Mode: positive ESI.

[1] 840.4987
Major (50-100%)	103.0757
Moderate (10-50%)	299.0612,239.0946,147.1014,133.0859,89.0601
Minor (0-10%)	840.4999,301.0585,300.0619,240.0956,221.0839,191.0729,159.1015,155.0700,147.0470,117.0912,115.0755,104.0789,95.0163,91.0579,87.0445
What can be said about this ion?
Small ions: 89.0601 C4H9O2+, 87.0445 C4H7O2+. Formula: undetermined. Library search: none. tR 449 s.

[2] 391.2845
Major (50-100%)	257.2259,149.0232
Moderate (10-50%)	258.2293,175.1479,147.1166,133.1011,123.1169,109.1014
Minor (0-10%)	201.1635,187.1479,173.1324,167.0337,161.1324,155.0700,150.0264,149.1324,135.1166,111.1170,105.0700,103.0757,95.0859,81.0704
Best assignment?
Tentatively CC(C)C1=CC2=CCC3C(C)(C(=O)OCCOCCO)CCCC3(C)C2CC1 (C24H38O4, [M+H]+). Estimated probability 0.53. tR 449 s.
Peaks:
257.2259: C19H29+
201.1635: C15H21+
187.1479: C14H19+
175.1479: C13H19+
173.1324: C13H17+
167.0337: C8H7O4+
161.1324: C12H17+
149.1324: C11H17+
149.0232: C8H5O3+
147.1166: C11H15+
135.1166: C10H15+
123.1169: C9H15+
111.1170: C8H15+
109.1014: C8H13+
105.0700: C8H9+
81.0704: C6H9+
Possible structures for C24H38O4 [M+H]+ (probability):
CC(C)C1=CC2=CCC3C(C)(C(=O)OCCOCCO)CCCC3(C)C2CC1: 0.53
COCC(O)COC(=O)C1(C)CCCC2(C)C3CCC(C(C)C)=CC3=CCC12: 0.10
COC(=O)C1(C)CCCC2(C)C3CCC4CC3(CCC12)CC4(C)COC(C)=O: 0.04
other: 0.33

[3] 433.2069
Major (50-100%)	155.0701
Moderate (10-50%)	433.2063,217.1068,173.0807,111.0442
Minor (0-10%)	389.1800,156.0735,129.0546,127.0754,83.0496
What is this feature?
Tentatively 1,4,7,14,17,20-hexaoxacyclohexacosane-8,13,21,26-tetrone, O=C1CCCCC(=O)OCCOCCOC(=O)CCCCC(=O)OCCOCCO1 (C20H32O10, [M+H]+). Estimated probability 0.67. tR 450 s.
Peaks:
433.2063: C20H33O10+ precursor
389.1800: C18H29O9+ (C2H4O lost)
217.1068: C10H17O5+
129.0546: C6H9O3+
127.0754: C7H11O2+
111.0442: C6H7O2+
83.0496: C5H7O+
Possible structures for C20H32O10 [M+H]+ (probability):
1,4,7,14,17,20-hexaoxacyclohexacosane-8,13,21,26-tetrone, O=C1CCCCC(=O)OCCOCCOC(=O)CCCCC(=O)OCCOCCO1: 0.67
other: 0.33

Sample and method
Source: Homo sapiens
Instrument: Q Exactive
Study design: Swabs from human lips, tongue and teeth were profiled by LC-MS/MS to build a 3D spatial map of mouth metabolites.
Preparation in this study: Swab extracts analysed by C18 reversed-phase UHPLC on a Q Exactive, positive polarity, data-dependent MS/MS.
Method: C18 RP-UHPLC, Q Exactive, positive mode
Material: mouth swab
Project: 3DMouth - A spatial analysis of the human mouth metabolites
Keywords: Human, Swab, Mouth, Teeth
Accession: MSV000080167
